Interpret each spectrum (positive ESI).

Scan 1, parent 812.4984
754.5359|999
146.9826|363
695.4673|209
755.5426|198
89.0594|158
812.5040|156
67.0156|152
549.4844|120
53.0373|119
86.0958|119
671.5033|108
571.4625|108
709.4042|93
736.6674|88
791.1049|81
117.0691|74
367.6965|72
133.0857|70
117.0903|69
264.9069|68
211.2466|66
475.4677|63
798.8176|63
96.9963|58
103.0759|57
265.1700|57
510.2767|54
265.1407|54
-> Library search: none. Formula: undetermined. Retention 16.0 min.

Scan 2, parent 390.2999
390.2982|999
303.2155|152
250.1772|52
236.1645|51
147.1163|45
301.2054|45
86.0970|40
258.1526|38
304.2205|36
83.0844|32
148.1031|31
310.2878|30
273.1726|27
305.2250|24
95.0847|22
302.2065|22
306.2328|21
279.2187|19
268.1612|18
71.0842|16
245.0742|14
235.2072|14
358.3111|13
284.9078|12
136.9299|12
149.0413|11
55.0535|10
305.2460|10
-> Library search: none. Formula: undetermined. Retention 16.3 min.

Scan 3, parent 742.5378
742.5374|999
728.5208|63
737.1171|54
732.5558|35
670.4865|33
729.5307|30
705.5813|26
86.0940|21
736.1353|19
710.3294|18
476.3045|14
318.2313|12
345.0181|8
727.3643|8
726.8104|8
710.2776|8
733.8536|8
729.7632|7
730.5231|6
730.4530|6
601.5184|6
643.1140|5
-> Best ion formula, uncertain: C39H78NNaO8P+. A better scan would help confirm this. Retention 16.4 min.

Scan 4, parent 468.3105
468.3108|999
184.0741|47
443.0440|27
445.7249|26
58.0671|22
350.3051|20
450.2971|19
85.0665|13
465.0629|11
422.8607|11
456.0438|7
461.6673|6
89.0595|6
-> The ion is C22H47NO7P+. Retention 16.5 min.

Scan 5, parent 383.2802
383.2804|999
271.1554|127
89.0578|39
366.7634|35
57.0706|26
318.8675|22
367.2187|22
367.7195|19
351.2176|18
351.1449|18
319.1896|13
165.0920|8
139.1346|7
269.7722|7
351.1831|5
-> The ion is C22H39O5+. Retention 16.5 min.

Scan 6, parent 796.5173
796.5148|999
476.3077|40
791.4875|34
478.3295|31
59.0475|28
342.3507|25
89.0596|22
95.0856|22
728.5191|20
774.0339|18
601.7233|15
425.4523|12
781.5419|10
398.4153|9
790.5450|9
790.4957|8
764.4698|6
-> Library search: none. Formula: undetermined. Retention 16.5 min.

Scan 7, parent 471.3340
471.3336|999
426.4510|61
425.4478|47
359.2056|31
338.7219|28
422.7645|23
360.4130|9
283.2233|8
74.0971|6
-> The ion is C26H47O7+. Another ion of the same compound would help confirm this. Retention 16.6 min.

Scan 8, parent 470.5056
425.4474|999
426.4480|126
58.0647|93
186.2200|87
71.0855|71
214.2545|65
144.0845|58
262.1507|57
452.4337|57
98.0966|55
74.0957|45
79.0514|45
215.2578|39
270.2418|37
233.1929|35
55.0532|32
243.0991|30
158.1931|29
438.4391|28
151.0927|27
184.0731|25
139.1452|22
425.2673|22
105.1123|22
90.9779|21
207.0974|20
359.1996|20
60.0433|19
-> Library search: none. Formula candidates: C29H64N3O+, score 0.08. Neutral losses: C2H7N to 425.4474. Retention 16.7 min.

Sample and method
Sample origin: Mus musculus
MS platform: 6545 Q-TOF LC/MS
Preparation in this study: BALF extracted with chloroform-methanol-water (1:3:1); LC-MS/MS on Agilent 6545 Q-TOF, Poroshell 120 SB-C18 column (2.1 x 100 mm, 2.7 um), positive electrospray.
Sample: treatment: untreated control; health: healthy; extract: chloroform-methanol-water (1:3:1); latitude and longitude as deposited: 40.00 N, 83.02 W; material: bronchoalveolar lavage fluid
Project: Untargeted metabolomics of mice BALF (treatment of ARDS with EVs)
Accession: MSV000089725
